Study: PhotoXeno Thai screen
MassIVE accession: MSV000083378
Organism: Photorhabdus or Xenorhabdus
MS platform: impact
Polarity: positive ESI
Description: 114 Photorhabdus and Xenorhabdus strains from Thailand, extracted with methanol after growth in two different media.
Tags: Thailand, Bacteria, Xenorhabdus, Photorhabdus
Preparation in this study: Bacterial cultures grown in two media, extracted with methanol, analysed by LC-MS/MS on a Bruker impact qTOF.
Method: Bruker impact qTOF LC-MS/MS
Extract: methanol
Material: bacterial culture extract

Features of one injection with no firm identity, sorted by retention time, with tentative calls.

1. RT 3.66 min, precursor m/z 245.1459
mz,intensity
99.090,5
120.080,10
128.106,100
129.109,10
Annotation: Small ions: 99.090 C5H11N2+. Candidate ion formulas, none certain: C11H21N2O4+ 0.14.

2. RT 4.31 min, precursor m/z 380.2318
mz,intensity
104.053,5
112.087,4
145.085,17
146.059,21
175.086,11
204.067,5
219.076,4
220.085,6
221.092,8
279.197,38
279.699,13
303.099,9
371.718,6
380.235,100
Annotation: Candidate ion formulas, none certain: C23H30N3O2+ 0.25.

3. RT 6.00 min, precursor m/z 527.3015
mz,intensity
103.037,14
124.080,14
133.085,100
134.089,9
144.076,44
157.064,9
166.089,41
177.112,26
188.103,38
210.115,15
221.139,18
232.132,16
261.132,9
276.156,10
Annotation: Small ions: 103.037 C4H7O3+.

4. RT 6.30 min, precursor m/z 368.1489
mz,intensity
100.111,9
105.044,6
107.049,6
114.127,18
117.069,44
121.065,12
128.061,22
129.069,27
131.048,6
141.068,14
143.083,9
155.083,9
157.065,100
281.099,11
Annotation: Small ions: 114.127 C7H16N+, 100.111 C6H14N+.

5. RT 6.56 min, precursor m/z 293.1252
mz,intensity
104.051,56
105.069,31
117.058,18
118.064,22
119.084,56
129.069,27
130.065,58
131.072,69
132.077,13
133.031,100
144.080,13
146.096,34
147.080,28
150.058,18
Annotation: Mass differences fit C6H10O5 to 131.072.

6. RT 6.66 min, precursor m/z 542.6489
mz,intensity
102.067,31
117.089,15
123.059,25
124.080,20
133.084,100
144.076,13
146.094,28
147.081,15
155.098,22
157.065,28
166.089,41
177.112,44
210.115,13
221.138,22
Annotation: Unknown.

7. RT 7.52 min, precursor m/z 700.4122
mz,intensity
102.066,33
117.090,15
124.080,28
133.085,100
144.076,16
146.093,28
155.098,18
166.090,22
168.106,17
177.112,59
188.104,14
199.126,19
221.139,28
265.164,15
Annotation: No annotation.

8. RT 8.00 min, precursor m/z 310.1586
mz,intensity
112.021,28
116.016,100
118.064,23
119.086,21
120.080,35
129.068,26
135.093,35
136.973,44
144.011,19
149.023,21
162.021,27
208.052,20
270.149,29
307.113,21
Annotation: No confident match or formula.

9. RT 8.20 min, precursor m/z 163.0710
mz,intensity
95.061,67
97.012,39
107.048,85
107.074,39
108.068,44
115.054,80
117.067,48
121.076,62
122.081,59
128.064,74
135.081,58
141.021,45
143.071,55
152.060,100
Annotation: Mass differences fit CH2O2 to 117.067. Small ions: 95.061 C5H7N2+.

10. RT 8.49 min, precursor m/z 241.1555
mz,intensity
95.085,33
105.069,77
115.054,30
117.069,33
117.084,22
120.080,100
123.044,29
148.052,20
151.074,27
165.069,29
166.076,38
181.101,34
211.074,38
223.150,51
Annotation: Unknown.

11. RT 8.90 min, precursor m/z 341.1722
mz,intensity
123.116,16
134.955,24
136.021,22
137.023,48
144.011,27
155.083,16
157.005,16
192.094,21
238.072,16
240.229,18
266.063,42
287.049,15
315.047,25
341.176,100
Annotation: Ion formula probably C21H25O4+. Much of the strong signal is not assigned to this ion.

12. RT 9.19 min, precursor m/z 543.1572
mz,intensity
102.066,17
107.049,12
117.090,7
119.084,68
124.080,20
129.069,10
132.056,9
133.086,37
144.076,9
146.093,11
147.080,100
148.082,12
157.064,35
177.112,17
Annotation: Candidate ion formulas, none certain: C26H27N2O11+ 0.08.

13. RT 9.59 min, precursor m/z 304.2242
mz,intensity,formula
95.084,22,C7H11+
105.069,29,C8H9+ (C11H21NO2 lost)
116.969,14,
117.069,100,C9H9+ (C10H21NO2 lost)
118.072,24,
122.095,14,C8H12N+ (C11H18O2 lost)
130.998,18,
131.083,19,
134.955,43,
139.147,16,C10H19+ (C9H11NO2 lost)
141.069,15,C11H9+ (C8H21NO2 lost)
143.085,15,C11H11+ (C8H19NO2 lost)
152.972,17,
287.217,16,
Annotation: Ion formula probably C19H30NO2+. (p = 0.56)

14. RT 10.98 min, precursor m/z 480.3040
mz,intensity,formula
98.984,7,H4O4P+
102.066,47,
117.091,12,C6H13O2+
124.079,14,
133.084,48,C6H13O3+
146.094,15,
155.010,9,
177.114,16,
308.295,100,C20H38NO+ (C3H9O6P lost)
309.299,22,
310.299,7,
325.271,14,C20H37O3+ (C3H10NO4P lost)
339.291,22,C21H39O3+ (C2H8NO4P lost)
340.289,8,
Annotation: Ion formula probably C23H47NO7P+. (p = 0.58).
Candidates for C23H46NO7P [M+H]+, with the chance of each: GP-NAE 18:1, CCCCCCCCC=CCCCCCCCC(=O)NCCOP(=O)(O)OCC(O)CO (0.27); other (0.73)
